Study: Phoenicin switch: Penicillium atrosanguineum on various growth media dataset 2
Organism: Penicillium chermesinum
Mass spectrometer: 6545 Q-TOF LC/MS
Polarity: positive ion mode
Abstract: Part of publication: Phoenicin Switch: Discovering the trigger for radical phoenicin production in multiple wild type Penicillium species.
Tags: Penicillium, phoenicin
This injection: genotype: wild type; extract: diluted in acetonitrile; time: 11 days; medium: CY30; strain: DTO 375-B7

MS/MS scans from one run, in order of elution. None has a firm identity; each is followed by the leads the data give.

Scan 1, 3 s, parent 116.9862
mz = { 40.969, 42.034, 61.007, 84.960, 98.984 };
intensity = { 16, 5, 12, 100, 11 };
Reads as inorganic or metal-containing ion. Estimated probability 0.80.

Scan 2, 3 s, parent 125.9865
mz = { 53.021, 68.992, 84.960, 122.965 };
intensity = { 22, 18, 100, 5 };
Reads as inorganic or metal-containing ion. This scan alone may not settle the call. Estimated probability 0.75.

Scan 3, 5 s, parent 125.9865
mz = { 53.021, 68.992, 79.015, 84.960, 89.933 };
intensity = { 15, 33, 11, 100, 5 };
Reads as inorganic or metal-containing ion. This scan alone may not settle the call. Estimated probability 0.70.

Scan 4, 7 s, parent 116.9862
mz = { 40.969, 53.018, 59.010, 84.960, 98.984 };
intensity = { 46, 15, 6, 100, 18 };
Reads as inorganic or metal-containing ion. Estimated probability 0.80.

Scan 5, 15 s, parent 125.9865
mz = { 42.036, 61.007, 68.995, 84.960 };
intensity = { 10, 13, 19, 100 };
Reads as inorganic or metal-containing ion. This scan alone may not settle the call. Estimated probability 0.72.

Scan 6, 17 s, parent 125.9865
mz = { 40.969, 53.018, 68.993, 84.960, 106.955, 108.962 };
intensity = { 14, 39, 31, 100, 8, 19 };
Reads as inorganic or metal-containing ion. This scan alone may not settle the call. Estimated probability 0.73.

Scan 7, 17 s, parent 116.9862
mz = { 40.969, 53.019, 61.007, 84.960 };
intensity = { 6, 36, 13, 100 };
Reads as inorganic or metal-containing ion. This scan alone may not settle the call. Estimated probability 0.77.

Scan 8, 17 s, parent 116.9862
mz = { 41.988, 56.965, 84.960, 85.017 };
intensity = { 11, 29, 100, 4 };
Reads as inorganic or metal-containing ion. This scan alone may not settle the call. Estimated probability 0.78.
